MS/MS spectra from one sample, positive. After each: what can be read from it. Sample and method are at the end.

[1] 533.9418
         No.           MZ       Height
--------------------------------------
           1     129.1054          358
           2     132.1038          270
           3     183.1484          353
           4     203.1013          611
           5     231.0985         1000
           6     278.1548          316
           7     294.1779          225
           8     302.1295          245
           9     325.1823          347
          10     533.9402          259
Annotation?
No confident match or formula. Retention time: 3.0 min.

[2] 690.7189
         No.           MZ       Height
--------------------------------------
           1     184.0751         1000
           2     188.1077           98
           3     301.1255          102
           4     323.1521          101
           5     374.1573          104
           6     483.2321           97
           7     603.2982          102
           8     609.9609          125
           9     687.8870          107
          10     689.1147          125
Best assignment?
No annotation. Retention time: 6.5 min.

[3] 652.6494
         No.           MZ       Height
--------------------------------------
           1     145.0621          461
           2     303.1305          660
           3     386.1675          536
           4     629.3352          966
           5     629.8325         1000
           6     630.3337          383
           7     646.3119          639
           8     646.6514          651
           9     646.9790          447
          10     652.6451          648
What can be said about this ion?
Not annotated. Retention time: 3.7 min.

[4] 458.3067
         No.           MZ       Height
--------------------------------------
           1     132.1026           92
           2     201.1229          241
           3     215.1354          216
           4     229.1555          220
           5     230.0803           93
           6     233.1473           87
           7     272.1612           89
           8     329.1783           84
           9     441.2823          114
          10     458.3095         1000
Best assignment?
Mass differences fit NH3 to 441.2823. Small ions: 132.1026 C6H14NO2+. Retention time: 2.9 min.

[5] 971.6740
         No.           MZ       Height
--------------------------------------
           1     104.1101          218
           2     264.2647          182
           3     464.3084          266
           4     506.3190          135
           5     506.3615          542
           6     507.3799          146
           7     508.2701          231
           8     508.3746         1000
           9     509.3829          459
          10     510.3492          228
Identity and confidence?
Unknown. Retention time: 7.1 min.

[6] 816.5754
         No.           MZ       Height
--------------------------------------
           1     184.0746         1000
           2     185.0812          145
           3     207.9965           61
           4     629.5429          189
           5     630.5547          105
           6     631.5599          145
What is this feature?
Probably PC 36:3;O2, C44H82NO10P, as [M+H]+. Confidence 0.74. Retention time: 7.7 min.
Peak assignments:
  630.5547 = C37H77NO4P+
  185.0812 = C9H13O4+

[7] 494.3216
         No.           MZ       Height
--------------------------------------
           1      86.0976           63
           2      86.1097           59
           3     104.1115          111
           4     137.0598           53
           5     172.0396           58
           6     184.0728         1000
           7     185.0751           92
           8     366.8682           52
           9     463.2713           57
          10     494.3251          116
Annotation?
C24H49NO7P+; most likely C24H48NO7P as [M+H]+. No structure assigned. Confidence 0.81. Retention time: 6.3 min.
Peak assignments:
  494.3251 = C24H49NO7P+ precursor
  172.0396 = C10H6NO2+
  137.0598 = C8H9O2+
  86.0976 = C5H12N+

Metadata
Organism: Homo sapiens
Acquired on: maXis
Clinical group: cystic fibrosis
Material: sputum
Method: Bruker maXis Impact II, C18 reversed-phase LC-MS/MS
Extract: ethyl acetate and methanol
Data set: Longitudinal CF Sputum Samples
